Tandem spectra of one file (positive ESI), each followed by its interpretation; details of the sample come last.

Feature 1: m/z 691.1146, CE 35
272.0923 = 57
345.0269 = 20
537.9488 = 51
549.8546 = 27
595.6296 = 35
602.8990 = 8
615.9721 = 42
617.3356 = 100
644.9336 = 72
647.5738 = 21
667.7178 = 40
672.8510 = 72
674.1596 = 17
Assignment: Reads as inorganic or metal-containing ion. Retention time: 39.0 min.

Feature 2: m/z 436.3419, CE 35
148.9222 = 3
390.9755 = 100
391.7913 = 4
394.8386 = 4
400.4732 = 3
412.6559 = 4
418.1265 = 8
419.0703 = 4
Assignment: Best ion formula, uncertain: C26H46NO4+. Much of the strong signal is not assigned to this ion. Retention time: 39.0 min.

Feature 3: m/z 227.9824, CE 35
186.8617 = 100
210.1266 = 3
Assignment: Reads as inorganic or metal-containing ion. Retention time: 39.2 min.

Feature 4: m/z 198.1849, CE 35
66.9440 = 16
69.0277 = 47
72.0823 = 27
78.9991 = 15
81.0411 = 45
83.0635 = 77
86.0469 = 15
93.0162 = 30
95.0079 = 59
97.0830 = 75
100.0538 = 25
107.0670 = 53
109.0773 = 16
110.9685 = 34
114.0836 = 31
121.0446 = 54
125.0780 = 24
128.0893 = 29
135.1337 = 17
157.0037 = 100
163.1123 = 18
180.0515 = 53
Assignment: Best ion formula, uncertain: C12H24NO+. Much of the strong signal is not assigned to this ion. Retention time: 39.2 min.

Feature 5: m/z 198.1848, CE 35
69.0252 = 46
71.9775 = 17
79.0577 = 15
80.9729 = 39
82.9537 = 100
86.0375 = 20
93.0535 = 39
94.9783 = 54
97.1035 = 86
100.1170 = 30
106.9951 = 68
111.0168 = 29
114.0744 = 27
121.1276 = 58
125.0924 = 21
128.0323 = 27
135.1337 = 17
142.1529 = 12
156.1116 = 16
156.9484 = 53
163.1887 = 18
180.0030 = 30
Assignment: Best ion formula, uncertain: C12H24NO+. Much of the strong signal is not assigned to this ion. The spectrum may be mixed. Retention time: 39.2 min.

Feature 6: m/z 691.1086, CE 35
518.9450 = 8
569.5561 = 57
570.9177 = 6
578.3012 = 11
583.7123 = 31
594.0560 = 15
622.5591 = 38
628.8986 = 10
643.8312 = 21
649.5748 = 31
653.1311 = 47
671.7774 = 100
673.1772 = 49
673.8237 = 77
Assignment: Reads as inorganic or metal-containing ion. The spectrum may be mixed. Retention time: 39.4 min.

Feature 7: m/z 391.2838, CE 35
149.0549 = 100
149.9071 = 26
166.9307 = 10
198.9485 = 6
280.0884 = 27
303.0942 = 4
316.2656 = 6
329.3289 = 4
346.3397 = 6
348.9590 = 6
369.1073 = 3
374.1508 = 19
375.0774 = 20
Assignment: Best ion formula, uncertain: C24H39O4+. A better scan would help confirm this. Much of the strong signal is not assigned to this ion. Retention time: 39.5 min.

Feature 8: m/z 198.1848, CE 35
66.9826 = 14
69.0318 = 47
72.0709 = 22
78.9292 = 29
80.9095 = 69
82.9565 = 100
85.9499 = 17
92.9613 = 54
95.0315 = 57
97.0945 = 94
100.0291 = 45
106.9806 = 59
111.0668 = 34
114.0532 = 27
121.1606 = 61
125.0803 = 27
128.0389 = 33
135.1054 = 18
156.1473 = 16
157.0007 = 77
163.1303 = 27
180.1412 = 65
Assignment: Best ion formula, uncertain: C12H24NO+. Much of the strong signal is not assigned to this ion. The spectrum may be mixed. Retention time: 39.6 min.

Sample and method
Acquired on: LTQ-FT (Thermo Fisher Scientific)
Sample metadata: blank injection
Data set: LC-MS analysis of parsley
